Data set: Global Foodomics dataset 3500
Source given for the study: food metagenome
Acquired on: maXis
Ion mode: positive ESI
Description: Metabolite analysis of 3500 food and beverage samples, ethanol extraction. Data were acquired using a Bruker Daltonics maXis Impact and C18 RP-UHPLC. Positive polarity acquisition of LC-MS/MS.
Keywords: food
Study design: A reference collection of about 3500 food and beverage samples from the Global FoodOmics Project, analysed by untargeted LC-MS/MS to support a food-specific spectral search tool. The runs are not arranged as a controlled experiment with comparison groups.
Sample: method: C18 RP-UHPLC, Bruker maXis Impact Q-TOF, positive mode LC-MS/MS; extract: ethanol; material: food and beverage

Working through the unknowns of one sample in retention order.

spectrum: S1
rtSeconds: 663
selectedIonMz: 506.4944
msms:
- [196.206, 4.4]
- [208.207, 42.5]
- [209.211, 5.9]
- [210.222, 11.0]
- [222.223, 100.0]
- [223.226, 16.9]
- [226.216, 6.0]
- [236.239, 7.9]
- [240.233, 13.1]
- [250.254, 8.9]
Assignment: A weak lead: Cer 33:1;O2, C33H65NO3, [M+H-H2O]+.
Peak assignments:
m/z 250.254 C17H32N+
m/z 240.233 C15H30NO+
m/z 236.239 C16H30N+
m/z 222.223 C15H28N+
m/z 208.207 C14H26N+
m/z 196.206 C13H26N+

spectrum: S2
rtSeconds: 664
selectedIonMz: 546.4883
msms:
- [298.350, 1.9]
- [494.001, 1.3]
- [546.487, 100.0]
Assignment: Probably Cer 33:1;O2, C33H65NO3, as [M+Na]+. Another ion of the same compound would help confirm this.
Peak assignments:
m/z 546.487 C33H65NNaO3+ precursor
m/z 298.350 C20H44N+

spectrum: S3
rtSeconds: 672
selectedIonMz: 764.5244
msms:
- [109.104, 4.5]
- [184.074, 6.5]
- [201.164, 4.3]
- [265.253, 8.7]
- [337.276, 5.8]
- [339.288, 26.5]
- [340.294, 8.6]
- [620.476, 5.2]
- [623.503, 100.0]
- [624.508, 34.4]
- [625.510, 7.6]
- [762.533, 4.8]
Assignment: Composition C43H75NO8P+; not identified further.

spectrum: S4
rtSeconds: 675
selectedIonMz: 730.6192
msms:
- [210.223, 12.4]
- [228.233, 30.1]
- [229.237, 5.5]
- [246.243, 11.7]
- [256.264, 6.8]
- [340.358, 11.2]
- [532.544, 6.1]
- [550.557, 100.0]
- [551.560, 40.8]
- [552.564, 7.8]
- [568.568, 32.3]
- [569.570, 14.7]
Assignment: A weak lead: HexCer 36:0;O2, C42H83NO8, [M+H]+.
Peak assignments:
m/z 568.568 C36H74NO3+
m/z 550.557 C36H72NO2+
m/z 340.358 C22H46NO+
m/z 256.264 C16H34NO+
m/z 246.243 C14H32NO2+
m/z 228.233 C14H30NO+
m/z 210.223 C14H28N+

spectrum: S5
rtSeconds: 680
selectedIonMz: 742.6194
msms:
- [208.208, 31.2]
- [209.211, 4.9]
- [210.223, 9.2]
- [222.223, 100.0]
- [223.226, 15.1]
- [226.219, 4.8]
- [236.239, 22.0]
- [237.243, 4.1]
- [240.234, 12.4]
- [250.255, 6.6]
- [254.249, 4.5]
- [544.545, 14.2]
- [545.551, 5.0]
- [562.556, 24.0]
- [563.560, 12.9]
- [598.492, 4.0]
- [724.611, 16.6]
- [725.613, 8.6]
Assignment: Probably HexCer 37:1;O2, C43H83NO8, as [M+H]+.
Peak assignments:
m/z 724.611 C43H82NO7+ (H2O lost)
m/z 563.560 C41H71+
m/z 254.249 C16H32NO+
m/z 250.255 C17H32N+
m/z 240.234 C15H30NO+
m/z 236.239 C16H30N+
m/z 226.219 C14H28NO+
m/z 222.223 C15H28N+
m/z 210.223 C14H28N+
m/z 208.208 C14H26N+

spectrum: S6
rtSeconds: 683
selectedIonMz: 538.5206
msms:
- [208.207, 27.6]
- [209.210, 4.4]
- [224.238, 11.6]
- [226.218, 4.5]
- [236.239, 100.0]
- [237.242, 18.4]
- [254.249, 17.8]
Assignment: A weak lead: Cer 34:1;O2, C34H67NO3, [M+H]+. This scan alone may not settle the call.
Peak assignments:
m/z 254.249 C16H32NO+
m/z 236.239 C16H30N+
m/z 226.218 C14H28NO+
m/z 224.238 C15H30N+
m/z 208.207 C14H26N+

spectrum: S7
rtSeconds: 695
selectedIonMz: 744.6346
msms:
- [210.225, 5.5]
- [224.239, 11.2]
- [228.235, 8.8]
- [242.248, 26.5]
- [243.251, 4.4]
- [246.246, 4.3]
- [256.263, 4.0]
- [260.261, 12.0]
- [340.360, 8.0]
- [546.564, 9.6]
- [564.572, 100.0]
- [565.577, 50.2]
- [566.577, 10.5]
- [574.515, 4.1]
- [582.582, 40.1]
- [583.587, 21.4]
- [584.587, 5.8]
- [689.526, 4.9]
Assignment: Tentative composition C43H86NO8+.

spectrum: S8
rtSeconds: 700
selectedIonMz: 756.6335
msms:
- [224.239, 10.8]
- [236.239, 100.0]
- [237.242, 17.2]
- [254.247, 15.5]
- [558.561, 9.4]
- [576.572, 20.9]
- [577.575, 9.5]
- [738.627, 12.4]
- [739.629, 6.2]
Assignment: Mass differences fit H2O to 738.627, C6H12O6 to 576.572. No formula scored well. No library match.

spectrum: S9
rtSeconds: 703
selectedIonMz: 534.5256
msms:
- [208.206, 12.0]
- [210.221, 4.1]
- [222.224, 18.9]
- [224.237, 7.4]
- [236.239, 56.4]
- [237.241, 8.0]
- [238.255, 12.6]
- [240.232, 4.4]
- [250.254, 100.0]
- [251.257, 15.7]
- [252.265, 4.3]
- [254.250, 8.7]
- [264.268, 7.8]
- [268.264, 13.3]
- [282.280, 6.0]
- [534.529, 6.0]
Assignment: A weak lead: Cer 35:1;O2, C35H69NO3, [M+H-H2O]+.
Peak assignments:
m/z 534.529 C35H68NO2+ precursor
m/z 282.280 C18H36NO+
m/z 254.250 C16H32NO+
m/z 250.254 C17H32N+
m/z 238.255 C16H32N+
m/z 236.239 C16H30N+
m/z 222.224 C15H28N+
m/z 208.206 C14H26N+

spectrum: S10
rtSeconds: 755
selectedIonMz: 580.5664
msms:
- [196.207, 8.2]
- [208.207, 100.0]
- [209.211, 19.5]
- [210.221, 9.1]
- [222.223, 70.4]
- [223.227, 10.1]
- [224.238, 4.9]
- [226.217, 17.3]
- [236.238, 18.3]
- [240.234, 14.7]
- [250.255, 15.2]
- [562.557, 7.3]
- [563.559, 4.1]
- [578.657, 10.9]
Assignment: Probably Cer 37:1;O2, C37H73NO3, as [M+H]+.
Peak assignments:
m/z 562.557 C37H72NO2+ (H2O lost)
m/z 250.255 C17H32N+
m/z 240.234 C15H30NO+
m/z 236.238 C16H30N+
m/z 224.238 C15H30N+
m/z 222.223 C15H28N+
m/z 208.207 C14H26N+
m/z 196.207 C13H26N+

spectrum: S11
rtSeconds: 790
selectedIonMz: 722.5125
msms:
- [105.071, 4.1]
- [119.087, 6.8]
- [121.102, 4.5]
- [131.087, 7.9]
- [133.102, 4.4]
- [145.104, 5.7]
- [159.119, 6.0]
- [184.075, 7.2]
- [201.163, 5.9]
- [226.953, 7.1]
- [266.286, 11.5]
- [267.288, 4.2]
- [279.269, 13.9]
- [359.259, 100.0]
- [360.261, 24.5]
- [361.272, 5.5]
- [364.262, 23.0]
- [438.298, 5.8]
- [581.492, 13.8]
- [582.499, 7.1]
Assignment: Composition C41H73NO7P+; not identified further.
